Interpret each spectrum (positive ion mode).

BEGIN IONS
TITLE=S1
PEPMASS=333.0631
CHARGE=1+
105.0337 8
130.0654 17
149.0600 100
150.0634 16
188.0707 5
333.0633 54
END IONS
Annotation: Likely Sulfadimethoxine, COc1cc(NS(=O)(=O)c2ccc(N)cc2)nc(OC)n1 (C12H14N4O4S, [M+Na]+). Likely class: Benzene and substituted derivatives. This ion alone may not settle the call. Estimated probability 0.74. tR 3.3 min.
Peaks:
105.0337 = C7H5O+
130.0654 = C9H8N+
149.0600 = C9H9O2+
188.0707 = C11H10NO2+
333.0633 = C12H14N4NaO4S+ (precursor)

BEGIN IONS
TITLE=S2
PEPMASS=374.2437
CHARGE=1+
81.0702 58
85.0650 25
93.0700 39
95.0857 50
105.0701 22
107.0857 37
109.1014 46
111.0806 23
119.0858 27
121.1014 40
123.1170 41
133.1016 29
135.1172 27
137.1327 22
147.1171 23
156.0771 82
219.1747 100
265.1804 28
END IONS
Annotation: By mass alone: 156.0771 C6H10N3O2+, 147.1171 C11H15+, 137.1327 C10H17+, 135.1172 C10H15+, 133.1016 C10H13+, 123.1170 C9H15+, 119.0858 C9H11+, 111.0806 C7H11O+, 109.1014 C8H13+, 107.0857 C8H11+, 105.0701 C8H9+, 95.0857 C7H11+, 93.0700 C7H9+, 85.0650 C5H9O+, 81.0702 C6H9+. Candidate ion formulas, none certain: C21H32N3O3+ (score 0.15, explains 96%). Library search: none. tR 3.2 min.

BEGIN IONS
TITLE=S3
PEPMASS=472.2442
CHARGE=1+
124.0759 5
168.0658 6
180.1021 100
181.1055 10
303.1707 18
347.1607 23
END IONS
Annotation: Ion formula probably C25H34N3O6+. This ion alone may not settle the call. Estimated probability 0.60. tR 3.2 min.
Peaks:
124.0759 = C7H10NO+
168.0658 = C8H10NO3+
180.1021 = C10H14NO2+
303.1707 = C17H23N2O3+
347.1607 = C18H23N2O5+

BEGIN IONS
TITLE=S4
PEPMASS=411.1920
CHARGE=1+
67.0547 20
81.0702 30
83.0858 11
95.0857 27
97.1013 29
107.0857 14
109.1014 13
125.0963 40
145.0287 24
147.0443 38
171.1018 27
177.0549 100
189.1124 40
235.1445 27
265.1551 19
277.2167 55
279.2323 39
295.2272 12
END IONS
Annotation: C23H27N2O5+; most likely C23H26N2O5 as [M+H]+. No structure assigned. Estimated probability 0.78. tR 3.2 min.
Chance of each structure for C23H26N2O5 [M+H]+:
COc1cc(C=CC(=O)NCCCCNC(=O)C=Cc2ccc(O)cc2)ccc1O 0.35
Coumaroyl feruloylputrescine, COc1cc(C=CC(=O)N(CCCCN)C(=O)C=Cc2ccc(O)cc2)ccc1O 0.08
something else 0.57
Peaks:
67.0547 = C5H7+
81.0702 = C6H9+
83.0858 = C6H11+
95.0857 = C7H11+
97.1013 = C7H13+
107.0857 = C8H11+
109.1014 = C8H13+
125.0963 = C8H13O+
145.0287 = C9H5O2+
147.0443 = C9H7O2+
171.1018 = C9H15O3+
177.0549 = C10H9O3+
189.1124 = C9H17O4+
235.1445 = C13H19N2O2+
265.1551 = C14H21N2O3+

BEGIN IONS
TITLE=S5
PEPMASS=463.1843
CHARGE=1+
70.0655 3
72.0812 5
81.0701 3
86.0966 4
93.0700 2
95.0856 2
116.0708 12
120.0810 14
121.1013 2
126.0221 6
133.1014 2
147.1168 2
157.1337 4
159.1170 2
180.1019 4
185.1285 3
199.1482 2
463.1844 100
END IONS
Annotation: Likely Diferuloyl putrescine, COc1cc(C=CC(=O)NCCCCNC(=O)C=Cc2ccc(O)c(OC)c2)ccc1O (C24H28N2O6, [M+Na]+). This ion alone may not settle the call. Estimated probability 0.87. tR 3.2 min.
Peaks:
70.0655 = C4H8N+
72.0812 = C4H10N+
81.0701 = C6H9+
86.0966 = C5H12N+
93.0700 = C7H9+
95.0856 = C7H11+
116.0708 = C5H10NO2+
120.0810 = C8H10N+
133.1014 = C10H13+
147.1168 = C11H15+
157.1337 = C8H17N2O+
159.1170 = C12H15+
180.1019 = C10H14NO2+
185.1285 = C9H17N2O2+
199.1482 = C15H19+
463.1844 = C24H28N2NaO6+ (precursor)

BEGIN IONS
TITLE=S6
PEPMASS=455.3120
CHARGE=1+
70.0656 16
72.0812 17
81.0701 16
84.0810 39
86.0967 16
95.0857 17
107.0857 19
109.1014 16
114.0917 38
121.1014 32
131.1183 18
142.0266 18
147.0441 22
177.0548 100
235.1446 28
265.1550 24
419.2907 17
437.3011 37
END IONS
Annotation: Losses from the precursor: H2O to 437.3011, 2 H2O to 419.2907. By mass alone: 131.1183 C6H15N2O+, 114.0917 C6H12NO+, 109.1014 C8H13+, 107.0857 C8H11+, 95.0857 C7H11+, 86.0967 C5H12N+, 84.0810 C5H10N+, 81.0701 C6H9+, 72.0812 C4H10N+, 70.0656 C4H8N+. No confident formula. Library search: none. tR 3.2 min.

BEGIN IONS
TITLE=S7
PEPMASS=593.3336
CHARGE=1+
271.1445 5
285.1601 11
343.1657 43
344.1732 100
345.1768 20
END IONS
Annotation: C33H45N4O6+; most likely C33H44N4O6 as [M+H]+. No structure assigned. Estimated probability 0.74. tR 3.2 min.
Chance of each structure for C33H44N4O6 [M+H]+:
CCC1=C(C)C(Cc2[nH]c(C=C3N=C(CC4NC(=O)C(C)C4CC)C(C)=C3CCC(=O)O)c(CCC(=O)O)c2C)NC1=O (in silico) 0.16
something else 0.84
Peaks:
271.1445 = C16H19N2O2+
285.1601 = C17H21N2O2+
343.1657 = C19H23N2O4+
344.1732 = C19H24N2O4+•

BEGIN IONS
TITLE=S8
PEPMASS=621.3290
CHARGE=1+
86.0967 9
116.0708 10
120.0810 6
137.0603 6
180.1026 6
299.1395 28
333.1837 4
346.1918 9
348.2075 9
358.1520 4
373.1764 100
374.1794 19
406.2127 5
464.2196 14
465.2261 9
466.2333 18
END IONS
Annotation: Ion formula probably C34H45N4O7+. Estimated probability 0.74. tR 3.2 min.
Peaks:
86.0967 = C5H12N+
116.0708 = C5H10NO2+
120.0810 = C8H10N+
137.0603 = C8H9O2+
180.1026 = C10H14NO2+
299.1395 = C17H19N2O3+
346.1918 = C22H24N3O+
348.2075 = C22H26N3O+
373.1764 = C20H25N2O5+
406.2127 = C24H28N3O3+
464.2196 = C26H30N3O5+
466.2333 = C26H32N3O5+

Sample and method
Sample origin: Mus musculus
Instrument: Q Exactive
Study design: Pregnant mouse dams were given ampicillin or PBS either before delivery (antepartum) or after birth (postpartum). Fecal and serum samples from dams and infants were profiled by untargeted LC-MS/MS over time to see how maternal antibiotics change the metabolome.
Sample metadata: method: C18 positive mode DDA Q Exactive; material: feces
Title: Maternal Infant Mouse Antibiotics
